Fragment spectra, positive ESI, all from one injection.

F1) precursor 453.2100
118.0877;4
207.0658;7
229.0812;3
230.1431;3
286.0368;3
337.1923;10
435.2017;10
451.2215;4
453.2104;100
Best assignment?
Best ion formula, uncertain: C21H34NaO9+. A better scan would help confirm this. tR 210 s.

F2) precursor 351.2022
119.0487;12 (C8H7O+)
147.0439;15 (C9H7O2+)
175.0384;51 (C10H7O3+)
176.0407;7
207.0648;100 (C11H11O4+)
208.0712;10 (C9H10N3O3+)
278.1422;6
290.1517;6
332.1534;6
351.2002;8 (precursor)
Identity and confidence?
C17H27N4O4+; most likely C17H26N4O4 as [M+H]+. No structure assigned. Class: Cinnamic acids and derivatives. tR 217 s.
Ranked candidates for C17H26N4O4 [M+H]+: CNC(=N)NCCCCNC(=O)C=Cc1cc(OC)c(O)c(OC)c1 (in silico) 0.11; none of these 0.89

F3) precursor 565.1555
295.0605;50 (C17H11O5+)
325.0710;42 (C18H13O6+)
337.0717;39 (C19H13O6+)
349.0710;50
379.0824;100
391.0824;82
409.0921;96
427.1018;72 (C22H19O9+)
433.0934;55 (C24H17O8+)
511.1241;60 (C26H23O11+)
Best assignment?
Ion formula C26H29O14+; adduct and structure open. Class: Flavonoids. tR 217 s.

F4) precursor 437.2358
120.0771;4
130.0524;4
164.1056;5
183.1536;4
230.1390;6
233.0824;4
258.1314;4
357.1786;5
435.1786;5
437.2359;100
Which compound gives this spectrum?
Ion formula C18H38NaO10+; adduct and structure open. Another ion of the same compound would help confirm this. tR 219 s.

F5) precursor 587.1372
449.0865;17
467.0956;13
479.0964;20
497.1065;18
527.1172;15 (C24H24NaO12+)
533.1047;13
551.1169;27
569.1289;100 (C26H26NaO13+)
570.1302;21
587.1380;83 (precursor)
Which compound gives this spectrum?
Tentatively Schaftoside, O=c1cc(-c2ccc(O)cc2)oc2c(C3OCC(O)C(O)C3O)c(O)c(C3OC(CO)C(O)C(O)C3O)c(O)c12 (C26H28O14, [M+Na]+). Class: Flavonoids. tR 221 s.
Ranked candidates for C26H28O14 [M+Na]+: Schaftoside, O=c1cc(-c2ccc(O)cc2)oc2c(C3OCC(O)C(O)C3O)c(O)c(C3OC(CO)C(O)C(O)C3O)c(O)c12 0.60; Isoschaftoside, O=c1cc(-c2ccc(O)cc2)oc2c(C3OC(CO)C(O)C(O)C3O)c(O)c(C3OCC(O)C(O)C3O)c(O)c12 0.11; COc1ccc(-c2cc(=O)c3c(O)c(C4OCC(O)C(O)C4O)c(O)c(C4OCC(O)C(O)C4O)c3o2)cc1O 0.03; none of these 0.26

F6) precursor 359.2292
86.0965;51 (C5H12N+)
87.0553;11 (C3H7N2O+)
132.1021;15 (C6H14NO2+)
138.0916;18 (C8H12NO+)
141.1019;48 (C7H13N2O+)
155.1182;92 (C8H15N2O+)
166.0863;15 (C9H12NO2+)
183.1125;49 (C9H15N2O2+)
200.1392;100 (C9H18N3O2+)
325.1747;9
Annotation?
C16H31N4O5+; most likely C16H30N4O5 as [M+H]+. No structure assigned. Class: Polypeptides. tR 223 s.
Ranked candidates for C16H30N4O5 [M+H]+: Asn-Leu-Leu, CC(C)CC(NC(=O)C(CC(C)C)NC(=O)C(N)CC(N)=O)C(=O)O 0.30; none of these 0.70

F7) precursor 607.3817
169.1340;28 (C9H17N2O+)
197.1283;58 (C10H17N2O2+)
198.1295;11
213.1227;100 (C10H17N2O3+)
214.1281;10
296.1963;75 (C15H26N3O3+)
297.1986;12
367.2671;7 (C14H35N6O5+)
395.2640;26 (C20H35N4O4+)
396.2740;12 (C22H38NO5+)
Identity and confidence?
[M+H]+ of C30H50N6O7; a weak lead is CC(C)C(NC(=O)C1CCCN1)C(=O)NC(C(=O)NC(C(=O)N1CCCC1C(=O)N1CCCC1C(=O)O)C(C)C)C(C)C or something close to it. Class: Polypeptides. tR 225 s.
Ranked candidates for C30H50N6O7 [M+H]+: CC(C)C(NC(=O)C1CCCN1)C(=O)NC(C(=O)NC(C(=O)N1CCCC1C(=O)N1CCCC1C(=O)O)C(C)C)C(C)C 0.65; CC(C)C(N)C(=O)N1CCCC1C(=O)NC(C(=O)NC(C(=O)N1CCCC1C(=O)N1CCCC1C(=O)O)C(C)C)C(C)C (in silico) 0.04; none of these 0.31

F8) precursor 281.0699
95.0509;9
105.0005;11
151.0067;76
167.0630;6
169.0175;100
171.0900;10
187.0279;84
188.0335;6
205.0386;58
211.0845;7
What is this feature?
Probably not a sample metabolite as such: calcium adduct ion, CaC12H17O5+. tR 230 s.

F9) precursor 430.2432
102.0917;7 (C5H12NO+)
115.0384;12 (C5H7O3+ (*C(=O)CCC(=O)OC))
123.1165;21 (C9H15+)
159.0654;30 (C7H11O4+ (*CCOC(=O)CCC(=O)OC))
160.0693;5
176.0900;9
216.1231;100 (C10H18NO4+)
217.1252;16
242.1380;6 (C12H20NO4+)
430.2407;10 (precursor)
What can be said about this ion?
[M+H]+ of C21H35NO8, probably COC(=O)CCC(=O)OCCN1C(C)(C)CC(OC(=O)CCC(=O)OC)CC1(C)C. Class: Carboxylic acids and derivatives. tR 243 s.
Ranked candidates for C21H35NO8 [M+H]+: COC(=O)CCC(=O)OCCN1C(C)(C)CC(OC(=O)CCC(=O)OC)CC1(C)C 0.78; none of these 0.22

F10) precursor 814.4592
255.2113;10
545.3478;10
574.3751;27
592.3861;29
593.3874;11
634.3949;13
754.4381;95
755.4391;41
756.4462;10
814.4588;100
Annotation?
Precursor loses C2H4O2 to 754.4381, C6H12O6 to 634.3949. No confident formula. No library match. tR 249 s.

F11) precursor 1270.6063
472.3420;2 (C29H46NO4+)
1030.5264;4
1031.5189;2
1048.5319;3 (C50H82NO22+)
1090.5474;4
1108.5482;2
1210.5881;27 (C56H92NO27+)
1211.5868;19
1212.5859;5
1270.6053;100 (precursor)
What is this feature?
C58H96NO29+; most likely C58H95NO29 as [M+H]+. No structure assigned. Class: Steroids and steroid derivatives. tR 250 s.
Ranked candidates for C58H95NO29 [M+H]+: Esculeoside A, CC(=O)OC1CC(COC2OC(CO)C(O)C(O)C2O)CNC12OC1CC3C4CCC5CC(OC6OC(CO)C(OC7OC(CO)C(O)C(OC8OCC(O)C(O)C8O)C7OC7OC(CO)C(O)C(O)C7O)C(O)C6O)CCC5(C)C4CCC3(C)C1C2C 0.47; CC(=O)OC1C(OC2OC(CO)C(O)C(O)C2O)C(C)CNC12OC1CC3C4CCC5CC(OC6OC(CO)C(OC7OC(CO)C(O)C(OC8OCC(O)C(O)C8O)C7OC7OC(CO)C(O)C(O)C7O)C(O)C6O)CCC5(C)C4CCC3(C)C1C2C 0.09; CC(=O)OC1CC(COC2OC(CO)C(O)C(O)C2O)CNC12OC1CC3C4CCC5CC(OC6OC(CO)C(OC7OC(CO)C(OC8OCC(O)C(O)C8O)C(O)C7OC7OC(CO)C(O)C(O)C7O)C(O)C6O)CCC5(C)C4CCC3(C)C1C2C 0.09; CC(=O)OC1CC(COC2OC(CO)C(O)C(O)C2O)CNC12OC1CC3C4CCC5CC(OC6OC(CO)C(OC7OC(CO)C(O)C(O)C7OC7OC(CO)C(O)C(OC8OCC(O)C(O)C8O)C7O)C(O)C6O)CCC5(C)C4CCC3(C)C1C2C 0.06; none of these 0.29

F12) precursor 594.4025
255.2091;29
256.2167;7
273.2245;6
301.0707;63 (C16H13O6+)
302.0836;7
435.2754;26 (C25H39O6+)
576.3898;100 (C33H54NO7+)
577.3916;42
578.4029;8
594.4014;7 (precursor)
Best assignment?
C33H56NO8+; most likely C33H55NO8 as [M+H]+. No structure assigned. Class: Steroids and steroid derivatives. tR 256 s.
Ranked candidates for C33H55NO8 [M+H]+: CC1CNC2(OC3CC4C5CCC6CC(OC7OC(CO)C(O)C(O)C7O)CCC6(C)C5CCC4(C)C3C2C)C(O)C1 (in silico) 0.18; none of these 0.82

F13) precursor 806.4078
120.0807;9 (C8H10N+)
217.1333;10 (C13H17N2O+)
219.1501;9 (C13H19N2O+)
245.1141;100
392.1829;8
489.2334;33
490.2399;12
560.2688;14 (C22H38N7O10+)
562.2978;8
806.4056;9 (precursor)
What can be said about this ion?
[M+H]+ of C41H55N7O10; a weak lead is CC(NC(=O)C(NC(=O)C(N)Cc1ccccc1)C(C)C)C(=O)N1CCCC1C(=O)NC(Cc1ccccc1)C(=O)N1CCCC1C(=O)NC(CCC(=O)O)C(=O)O or something close to it. Class: Carboxylic acids and derivatives. tR 259 s.
Ranked candidates for C41H55N7O10 [M+H]+: CC(NC(=O)C(NC(=O)C(N)Cc1ccccc1)C(C)C)C(=O)N1CCCC1C(=O)NC(Cc1ccccc1)C(=O)N1CCCC1C(=O)NC(CCC(=O)O)C(=O)O 0.59; none of these 0.41

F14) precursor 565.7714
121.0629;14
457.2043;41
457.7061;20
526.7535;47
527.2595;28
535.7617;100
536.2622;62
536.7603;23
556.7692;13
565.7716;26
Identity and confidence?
Precursor loses CH2O to 535.7617. No confident formula. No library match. tR 261 s.

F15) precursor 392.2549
86.0962;31 (C5H12N+)
120.0814;100 (C8H10N+)
121.0833;9
233.1640;40 (C14H21N2O+)
261.1612;6
307.9875;6
Which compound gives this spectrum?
[M+H]+ of C21H33N3O4; a weak lead is Phe-Leu-Ile, CCC(C)C(NC(=O)C(CC(C)C)NC(=O)C(N)Cc1ccccc1)C(=O)O or something close to it. Class: Polypeptides. tR 265 s.

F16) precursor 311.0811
92.0495;18 (C6H6N+ (*c1ccc(N)cc1))
108.0445;35 (C6H6NO+)
154.0611;11 (C6H8N3O2+ (*Nc1cc(OC)nc(OC)n1))
155.0686;7
156.0113;37 (C6H6NO2S+ (*S(=O)(=O)c1ccc(N)cc1))
156.0767;100 (C6H10N3O2+ (*Nc1cc(OC)nc(OC)n1))
173.0584;9
218.0229;9 (C6H8N3O4S+ (*S(=O)(=O)Nc1cc(OC)nc(OC)n1))
245.1034;11 (C12H13N4O2+)
311.0806;17 (precursor)
Identity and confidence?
[M+H]+ of C12H14N4O4S, probably Sulfadimethoxine, COc1cc(NS(=O)(=O)c2ccc(N)cc2)nc(OC)n1. Class: Benzene and substituted derivatives. tR 270 s.
Ranked candidates for C12H14N4O4S [M+H]+: Sulfadimethoxine, COc1cc(NS(=O)(=O)c2ccc(N)cc2)nc(OC)n1 0.79; sulphamoprine, COc1cc(OC)nc(NS(=O)(=O)c2ccc(N)cc2)n1 0.09; Sulfadoxine, COc1ncnc(NS(=O)(=O)c2ccc(N)cc2)c1OC 0.05; none of these 0.07

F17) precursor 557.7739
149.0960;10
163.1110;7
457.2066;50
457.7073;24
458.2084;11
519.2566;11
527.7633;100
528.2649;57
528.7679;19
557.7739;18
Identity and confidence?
Precursor loses CH2O to 527.7633. By mass alone: 149.0960 C10H13O+. No confident formula. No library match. tR 277 s.

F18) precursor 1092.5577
135.0022;5
145.0507;8
163.0592;8
1032.5380;86 (C50H82NO21+)
1033.5453;38 (C50H83NO21+•)
1034.5452;14
1035.5420;7 (C50H83O22+)
1092.5591;100 (precursor)
Best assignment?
Best ion formula, uncertain: C52H86NO23+. tR 278 s.
Ranked candidates for C52H85NO23 [M+H]+: CC(=O)OC1CC(C)CNC12OC1CC3C4CCC5CC(OC6OC(CO)C(OC7OC(CO)C(O)C(OC8OCC(O)C(O)C8O)C7OC7OC(CO)C(O)C(O)C7O)C(O)C6O)CCC5(C)C4CCC3(C)C1C2C 0.40; none of these 0.60

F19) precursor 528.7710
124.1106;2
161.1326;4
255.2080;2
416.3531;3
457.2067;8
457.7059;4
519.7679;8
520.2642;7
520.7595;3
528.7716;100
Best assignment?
By mass alone: 161.1326 C12H17+. No confident formula. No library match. tR 278 s.

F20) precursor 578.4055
114.0920;1 (C6H12NO+)
147.1169;3 (C11H15+)
161.1331;3 (C12H17+)
255.2112;11 (C19H27+)
256.2130;2
273.2221;1 (C19H29O+)
435.2700;4
560.3936;9 (C33H54NO6+)
561.3987;3
578.4046;100 (precursor)
Best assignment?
Likely CC1CCC2(NC1)OC1CC3C4CCC5CC(OC6OC(CO)C(O)C(O)C6O)CCC5(C)C4CCC3(C)C1C2C or a close isomer (C33H55NO7, [M+H]+). Class: Steroids and steroid derivatives. tR 279 s.
Ranked candidates for C33H55NO7 [M+H]+: CC1CCC2(NC1)OC1CC3C4CCC5CC(OC6OC(CO)C(O)C(O)C6O)CCC5(C)C4CCC3(C)C1C2C 0.71; none of these 0.29

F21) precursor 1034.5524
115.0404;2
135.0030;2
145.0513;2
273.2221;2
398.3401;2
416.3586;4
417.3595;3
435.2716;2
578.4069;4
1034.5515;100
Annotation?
Ion formula C50H84NO21+; adduct and structure open. A better scan would help confirm this. tR 279 s.

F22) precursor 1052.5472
227.1028;18 (C10H15N2O4+)
326.1722;42
491.2513;90
492.2543;28
562.3019;18
735.3715;100
736.3762;39
806.4057;30
887.4614;23
1052.5482;82 (precursor)
Identity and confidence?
[M+H]+ of C55H73N9O12; a weak lead is CC(NC(=O)C(NC(=O)C(N)Cc1ccccc1)C(C)C)C(=O)N1CCCC1C(=O)NC(Cc1ccccc1)C(=O)N1CCCC1C(=O)NC(CCC(=O)O)C(=O)NC(C(=O)NC(Cc1ccccc1)C(=O)O)C(C)C or something close to it. Class: Carboxylic acids and derivatives. tR 302 s.
Ranked candidates for C55H73N9O12 [M+H]+: CC(NC(=O)C(NC(=O)C(N)Cc1ccccc1)C(C)C)C(=O)N1CCCC1C(=O)NC(Cc1ccccc1)C(=O)N1CCCC1C(=O)NC(CCC(=O)O)C(=O)NC(C(=O)NC(Cc1ccccc1)C(=O)O)C(C)C 0.66; none of these 0.34

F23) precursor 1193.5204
405.1044;4 (C16H21O12+)
449.0920;25
451.1088;39
765.4033;18
766.4171;11
767.4148;7
783.4305;6 (C42H64NaO12+)
1149.5189;8
1150.5233;5
1193.5186;100 (precursor)
What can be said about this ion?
C53H86NaO28+; most likely C53H86O28 as [M+Na]+. No structure assigned. Class: Prenol lipids. Another ion of the same compound would help confirm this. tR 307 s.

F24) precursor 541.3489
353.2300;38 (C15H33N2O7+)
439.2957;88 (C27H39N2O3+)
451.2946;55 (C28H39N2O3+)
457.3049;100 (C27H41N2O4+)
458.3088;38
469.3069;34 (C28H41N2O4+)
487.3177;78 (C28H43N2O5+)
505.3290;48 (C28H45N2O6+)
523.3384;45 (C28H47N2O7+)
541.3472;35 (precursor)
What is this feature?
C28H49N2O8+; most likely C28H48N2O8 as [M+H]+. No structure assigned. tR 317 s.

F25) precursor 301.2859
131.0025;4
183.1751;12 (C12H23O+)
240.2327;100 (C15H30NO+)
241.2361;14
What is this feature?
Likely lauramidopropyl dimethylamine oxide, CCCCCCCCCCCC(=O)NCCC[N+](C)(C)[O-] or a close isomer (C17H36N2O2, [M+H]+). Class: Fatty Acyls. tR 353 s.
Ranked candidates for C17H36N2O2 [M+H]+: lauramidopropyl dimethylamine oxide, CCCCCCCCCCCC(=O)NCCC[N+](C)(C)[O-] 0.76; none of these 0.24

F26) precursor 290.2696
88.0761;19 (C4H10NO+)
118.0853;17
122.0828;5
242.2490;100 (C15H32NO+)
243.2517;21
272.2574;6 (C16H34NO2+)
290.2685;29 (precursor)
What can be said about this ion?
C16H36NO3+; most likely C16H35NO3 as [M+H]+. No structure assigned. Class: Organonitrogen compounds. tR 354 s.
Ranked candidates for C16H35NO3 [M+H]+: N,N-bis(2-hydroxyethyl)dodecan-1-amine oxide, CCCCCCCCCCCC[N+]([O-])(CCO)CCO 0.46; none of these 0.54

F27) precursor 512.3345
104.1069;32 (C5H14NO+)
125.0005;9 (C2H6O4P+)
184.0731;100 (C5H15NO4P+)
185.0782;6
494.3242;7 (C24H49NO7P+)
512.3342;25 (precursor)
Best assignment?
A weak lead: LPC 16:0;O, C24H50NO8P, [M+H]+. tR 355 s.

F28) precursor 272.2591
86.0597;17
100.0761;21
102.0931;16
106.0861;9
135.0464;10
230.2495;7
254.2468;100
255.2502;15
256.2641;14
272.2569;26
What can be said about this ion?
C16H34NO2+; most likely C16H33NO2 as [M+H]+. No structure assigned. tR 359 s.

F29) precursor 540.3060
104.1074;37 (C5H14NO+)
146.9819;20 (C2H5NaO4P+)
335.2591;14 (C21H35O3+)
481.2326;100 (C23H39NaO7P+)
482.2374;25
540.3047;13 (precursor)
Annotation?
C26H48NNaO7P+; most likely C26H48NO7P as [M+Na]+. No structure assigned. Class: Glycerophospholipids. tR 393 s.

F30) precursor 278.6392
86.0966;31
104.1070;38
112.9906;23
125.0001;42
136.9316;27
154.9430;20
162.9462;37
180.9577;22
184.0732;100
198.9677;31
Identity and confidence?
No confident formula. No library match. tR 393 s.

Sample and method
Source given for the study: food metagenome
MS platform: maXis
Preparation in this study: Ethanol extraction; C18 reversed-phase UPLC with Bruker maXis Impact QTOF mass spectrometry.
Extract: ethanol
Method: C18 RP-UPLC, Bruker maXis Impact QTOF
Material: food
Dataset: ONR - Human Diet - QTOF
Repository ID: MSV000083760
